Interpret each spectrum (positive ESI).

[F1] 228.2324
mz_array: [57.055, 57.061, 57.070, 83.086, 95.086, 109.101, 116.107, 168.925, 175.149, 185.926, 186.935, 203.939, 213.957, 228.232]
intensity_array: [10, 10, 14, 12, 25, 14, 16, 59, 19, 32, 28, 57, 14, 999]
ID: Ion formula C14H30NO+; adduct and structure open. A better scan would help confirm this. The spectrum may be mixed. Retention time: 15.1 min. Collision energy 32.

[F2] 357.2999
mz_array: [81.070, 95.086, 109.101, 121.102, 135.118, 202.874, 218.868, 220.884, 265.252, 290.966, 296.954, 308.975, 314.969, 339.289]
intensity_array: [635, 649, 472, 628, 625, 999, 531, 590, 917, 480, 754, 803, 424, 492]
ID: Ion formula C21H41O4+; adduct and structure open. The spectrum may be mixed. Retention time: 15.1 min. Collision energy 32.

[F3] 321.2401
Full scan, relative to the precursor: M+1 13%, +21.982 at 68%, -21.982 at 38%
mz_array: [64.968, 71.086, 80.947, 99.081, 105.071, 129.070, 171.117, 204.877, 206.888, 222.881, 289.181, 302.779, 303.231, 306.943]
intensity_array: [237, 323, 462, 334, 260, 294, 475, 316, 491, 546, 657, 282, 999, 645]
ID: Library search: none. No confident formula. By mass alone: 71.086 C5H11+. Retention time: 15.1 min. Collision energy 32.

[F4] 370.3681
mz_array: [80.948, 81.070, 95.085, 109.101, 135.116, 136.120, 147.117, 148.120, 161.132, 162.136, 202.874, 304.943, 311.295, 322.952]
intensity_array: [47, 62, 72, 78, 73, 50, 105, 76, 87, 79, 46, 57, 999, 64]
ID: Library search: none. Formula candidates: C23H48NO2+ (score 0.62, explains 61%). If right, neutral C23H47NO2, [M+H]+. Neutral losses: C3H9N to 311.295. By mass alone: 161.132 C12H17+, 147.117 C11H15+, 109.101 C8H13+. The spectrum may be mixed. Retention time: 15.1 min. Collision energy 32.

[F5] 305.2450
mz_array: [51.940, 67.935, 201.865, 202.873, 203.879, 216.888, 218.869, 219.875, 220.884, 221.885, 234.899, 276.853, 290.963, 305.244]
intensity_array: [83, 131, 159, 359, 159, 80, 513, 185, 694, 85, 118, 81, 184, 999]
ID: Ion formula C18H34NaO2+; adduct and structure open. This ion alone may not settle the call. Much of the strong signal is not assigned to this ion. The spectrum may be mixed. Retention time: 15.1 min. Collision energy 32.

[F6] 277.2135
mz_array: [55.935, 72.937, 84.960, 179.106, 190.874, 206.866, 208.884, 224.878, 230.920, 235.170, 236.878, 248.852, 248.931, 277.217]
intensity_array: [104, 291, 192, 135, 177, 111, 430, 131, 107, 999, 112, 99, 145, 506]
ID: Fragment formulas: 235.170 C15H23O2+, 179.106 C11H15O2+. Best ion formula, uncertain: C18H29O2+. The spectrum may be mixed. Retention time: 15.1 min. Collision energy 32.

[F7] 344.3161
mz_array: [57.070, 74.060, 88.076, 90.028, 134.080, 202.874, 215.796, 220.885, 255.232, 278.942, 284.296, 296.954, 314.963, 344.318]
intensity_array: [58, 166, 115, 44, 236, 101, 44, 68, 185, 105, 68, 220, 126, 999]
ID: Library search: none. No confident formula. By mass alone: 88.076 C4H10NO+, 74.060 C3H8NO+, 57.070 C4H9+. The spectrum may be mixed. Retention time: 15.1 min. Collision energy 32.

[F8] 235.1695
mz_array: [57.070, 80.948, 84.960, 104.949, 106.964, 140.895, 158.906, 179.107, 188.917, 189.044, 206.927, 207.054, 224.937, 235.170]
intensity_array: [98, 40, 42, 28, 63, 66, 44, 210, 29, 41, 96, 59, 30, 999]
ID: Ion formula C15H23O2+; adduct and structure open. The spectrum may be mixed. Retention time: 15.1 min. Collision energy 32.

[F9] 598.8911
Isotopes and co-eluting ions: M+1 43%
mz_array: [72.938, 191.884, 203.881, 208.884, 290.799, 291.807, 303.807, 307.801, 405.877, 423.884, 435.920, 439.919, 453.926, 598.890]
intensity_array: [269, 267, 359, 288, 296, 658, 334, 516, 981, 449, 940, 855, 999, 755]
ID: Likely inorganic or metal-containing ion. Retention time: 15.1 min. Collision energy 32.

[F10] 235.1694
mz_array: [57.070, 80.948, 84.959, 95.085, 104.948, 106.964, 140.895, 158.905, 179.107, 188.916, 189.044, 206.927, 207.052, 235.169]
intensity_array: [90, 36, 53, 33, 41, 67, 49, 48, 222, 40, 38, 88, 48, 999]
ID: Ion formula C15H23O2+; adduct and structure open. The spectrum may be mixed. Retention time: 15.1 min. Collision energy 32.

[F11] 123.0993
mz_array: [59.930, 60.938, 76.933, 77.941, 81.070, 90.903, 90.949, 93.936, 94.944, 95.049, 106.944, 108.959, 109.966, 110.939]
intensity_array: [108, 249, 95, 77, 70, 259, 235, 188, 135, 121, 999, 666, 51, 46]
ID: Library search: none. No confident formula. The spectrum may be mixed. Retention time: 15.1 min. Collision energy 32.

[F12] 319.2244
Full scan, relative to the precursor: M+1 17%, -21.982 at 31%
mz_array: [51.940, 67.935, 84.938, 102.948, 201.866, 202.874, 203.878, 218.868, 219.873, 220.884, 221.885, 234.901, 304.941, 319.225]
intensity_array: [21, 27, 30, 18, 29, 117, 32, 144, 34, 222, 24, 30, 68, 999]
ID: Ion formula C18H32NaO3+; adduct and structure open. This ion alone may not settle the call. Retention time: 15.1 min. Collision energy 32.

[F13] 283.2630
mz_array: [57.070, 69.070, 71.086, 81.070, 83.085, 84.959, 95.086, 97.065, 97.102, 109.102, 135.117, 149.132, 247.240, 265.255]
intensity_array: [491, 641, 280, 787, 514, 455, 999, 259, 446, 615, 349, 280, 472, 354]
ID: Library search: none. Formula candidates: C18H35O2+ (score 0.91, explains 67%). If right, neutral C18H34O2, [M+H]+. By mass alone: 95.086 C7H11+, 81.070 C6H9+, 69.070 C5H9+. The spectrum may be mixed. Retention time: 15.1 min. Collision energy 32.

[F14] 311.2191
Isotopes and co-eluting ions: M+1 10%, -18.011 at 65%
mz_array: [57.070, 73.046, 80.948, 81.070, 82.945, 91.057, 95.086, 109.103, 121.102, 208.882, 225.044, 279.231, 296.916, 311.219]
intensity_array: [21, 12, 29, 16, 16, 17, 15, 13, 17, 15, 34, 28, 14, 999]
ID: Best ion formula, uncertain: C16H32NaO4+. A better scan would help confirm this. Retention time: 15.1 min. Collision energy 32.

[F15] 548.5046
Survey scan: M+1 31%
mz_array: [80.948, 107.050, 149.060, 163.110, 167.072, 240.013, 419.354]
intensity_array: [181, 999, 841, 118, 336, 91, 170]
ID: Likely Irganox 1076, CCCCCCCCCCCCCCCCCCOC(=O)CCc1cc(C(C)(C)C)c(O)c(C(C)(C)C)c1 or a close isomer (C35H62O3, [M+NH4]+). Retention time: 15.1 min. Collision energy 32.
Chance of each structure for C35H62O3 [M+NH4]+: Irganox 1076, CCCCCCCCCCCCCCCCCCOC(=O)CCc1cc(C(C)(C)C)c(O)c(C(C)(C)C)c1 81%; none of these 19%

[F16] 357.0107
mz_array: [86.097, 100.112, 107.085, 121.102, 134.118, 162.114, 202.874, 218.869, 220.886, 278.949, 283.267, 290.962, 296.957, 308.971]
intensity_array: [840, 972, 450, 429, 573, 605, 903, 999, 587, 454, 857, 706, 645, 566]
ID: Likely inorganic or metal-containing ion. A better scan would help confirm this. The spectrum may be mixed. Retention time: 15.2 min. Collision energy 32.

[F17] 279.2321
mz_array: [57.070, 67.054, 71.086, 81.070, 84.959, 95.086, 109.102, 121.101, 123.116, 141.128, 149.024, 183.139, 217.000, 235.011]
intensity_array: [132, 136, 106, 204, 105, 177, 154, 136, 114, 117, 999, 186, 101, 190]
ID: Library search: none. No confident formula. By mass alone: 109.102 C8H13+, 95.086 C7H11+, 81.070 C6H9+. The spectrum may be mixed. Retention time: 15.1 min. Collision energy 32.

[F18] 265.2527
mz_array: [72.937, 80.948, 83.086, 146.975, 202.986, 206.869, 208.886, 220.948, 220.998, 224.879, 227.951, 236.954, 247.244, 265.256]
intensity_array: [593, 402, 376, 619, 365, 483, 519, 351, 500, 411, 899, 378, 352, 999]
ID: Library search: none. No confident formula. By mass alone: 83.086 C6H11+. The spectrum may be mixed. Retention time: 15.2 min. Collision energy 32.

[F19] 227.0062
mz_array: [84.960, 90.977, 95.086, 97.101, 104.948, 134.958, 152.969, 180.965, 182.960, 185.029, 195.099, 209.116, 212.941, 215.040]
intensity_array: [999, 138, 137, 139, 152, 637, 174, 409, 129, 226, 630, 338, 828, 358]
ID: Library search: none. No confident formula. Neutral losses: C2H6O to 180.965. The spectrum may be mixed. Retention time: 15.1 min. Collision energy 32.

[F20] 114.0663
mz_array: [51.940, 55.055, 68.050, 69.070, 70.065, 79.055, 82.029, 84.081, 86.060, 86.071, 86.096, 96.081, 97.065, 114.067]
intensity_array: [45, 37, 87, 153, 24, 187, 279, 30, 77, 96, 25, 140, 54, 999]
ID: Best ion formula, uncertain: C4H8N3O+. The spectrum may be mixed. Retention time: 15.1 min. Collision energy 32.

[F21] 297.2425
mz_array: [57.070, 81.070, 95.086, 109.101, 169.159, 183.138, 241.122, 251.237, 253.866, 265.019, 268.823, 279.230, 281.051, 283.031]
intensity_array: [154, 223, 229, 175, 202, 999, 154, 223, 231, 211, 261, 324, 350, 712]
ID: Ion formula C18H33O3+; adduct and structure open. The spectrum may be mixed. Retention time: 15.1 min. Collision energy 32.

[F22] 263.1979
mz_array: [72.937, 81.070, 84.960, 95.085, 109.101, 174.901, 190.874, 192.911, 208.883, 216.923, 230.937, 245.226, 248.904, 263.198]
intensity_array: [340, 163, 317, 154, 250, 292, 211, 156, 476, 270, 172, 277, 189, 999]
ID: Likely inorganic or metal-containing ion. The spectrum may be mixed. Retention time: 15.1 min. Collision energy 32.

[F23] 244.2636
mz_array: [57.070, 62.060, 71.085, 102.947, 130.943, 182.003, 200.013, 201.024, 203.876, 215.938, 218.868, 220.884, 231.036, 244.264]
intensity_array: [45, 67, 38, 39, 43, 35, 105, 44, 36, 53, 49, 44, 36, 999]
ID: C15H34NO+; most likely C15H33NO as [M+H]+. No structure assigned. The spectrum may be mixed. Retention time: 15.1 min. Collision energy 32.

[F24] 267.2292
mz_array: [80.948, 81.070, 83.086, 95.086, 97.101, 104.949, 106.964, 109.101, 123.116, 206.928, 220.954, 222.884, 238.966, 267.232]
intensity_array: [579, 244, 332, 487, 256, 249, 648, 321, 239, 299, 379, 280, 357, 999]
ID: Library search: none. No confident formula. The spectrum may be mixed. Retention time: 15.1 min. Collision energy 32.

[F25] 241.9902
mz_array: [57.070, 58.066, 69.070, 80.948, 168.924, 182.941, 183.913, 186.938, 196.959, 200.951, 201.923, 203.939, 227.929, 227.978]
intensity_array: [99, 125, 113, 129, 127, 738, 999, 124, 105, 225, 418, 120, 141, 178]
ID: Likely inorganic or metal-containing ion. Retention time: 15.1 min. Collision energy 32.

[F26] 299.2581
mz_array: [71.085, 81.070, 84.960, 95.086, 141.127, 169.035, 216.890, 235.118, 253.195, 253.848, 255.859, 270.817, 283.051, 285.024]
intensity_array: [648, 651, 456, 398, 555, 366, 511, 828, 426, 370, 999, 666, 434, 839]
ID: Ion formula C18H35O3+; adduct and structure open. The spectrum may be mixed. Retention time: 15.1 min. Collision energy 32.

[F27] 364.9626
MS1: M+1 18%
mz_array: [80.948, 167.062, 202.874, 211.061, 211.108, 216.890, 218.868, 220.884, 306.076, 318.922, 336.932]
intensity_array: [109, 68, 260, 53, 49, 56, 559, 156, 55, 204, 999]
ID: Likely inorganic or metal-containing ion. Retention time: 15.1 min. Collision energy 32.

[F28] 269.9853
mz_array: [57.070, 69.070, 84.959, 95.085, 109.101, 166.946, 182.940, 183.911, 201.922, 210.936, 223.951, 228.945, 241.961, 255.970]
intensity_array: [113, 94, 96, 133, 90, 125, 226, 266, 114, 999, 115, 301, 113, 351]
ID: Likely inorganic or metal-containing ion. Retention time: 15.1 min. Collision energy 32.

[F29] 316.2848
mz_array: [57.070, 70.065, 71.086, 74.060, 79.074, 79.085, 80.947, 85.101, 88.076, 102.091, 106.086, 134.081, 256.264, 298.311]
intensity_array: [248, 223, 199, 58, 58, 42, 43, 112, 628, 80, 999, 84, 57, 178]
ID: Fragments: 106.086 C4H12NO2+, 88.076 C4H10NO+, 70.065 C4H8N+, 57.070 C4H9+. C18H38NO3+; most likely C18H37NO3 as [M+H]+. No structure assigned. The spectrum may be mixed. Retention time: 15.1 min. Collision energy 32.
Chance of each structure for C18H37NO3 [M+H]+: N,N-bis(2-hydroxyethyl)tetradecanamide, CCCCCCCCCCCCCC(=O)N(CCO)CCO 25%; none of these 75%

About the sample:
Organism or sample type: Homo sapiens
Acquired on: Thermo Q Exactive HF-X Orbitrap
Material: seminal plasma
Clinical group: low semen quality
Birth outcome: Not-live birth
Sample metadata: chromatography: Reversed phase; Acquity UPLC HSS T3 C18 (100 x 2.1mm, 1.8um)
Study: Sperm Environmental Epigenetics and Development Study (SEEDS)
